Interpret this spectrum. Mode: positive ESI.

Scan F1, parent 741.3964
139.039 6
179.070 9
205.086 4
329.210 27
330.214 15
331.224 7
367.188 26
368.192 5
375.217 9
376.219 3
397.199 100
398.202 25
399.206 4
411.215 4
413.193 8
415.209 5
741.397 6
Formula candidates: C43H58NaO9+, score 0.10. RT = 630 s

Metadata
Source: Ircinia (sponge)
Study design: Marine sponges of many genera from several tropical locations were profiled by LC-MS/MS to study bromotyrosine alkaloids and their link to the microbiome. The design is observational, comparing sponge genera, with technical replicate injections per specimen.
Sample metadata: setting: Solomon Islands; method: C18 reversed phase, positive ESI, Bruker ImpactII Qq-TOF; extract: dichloromethane-methanol (1:1); material: frozen sponge tissue
Project: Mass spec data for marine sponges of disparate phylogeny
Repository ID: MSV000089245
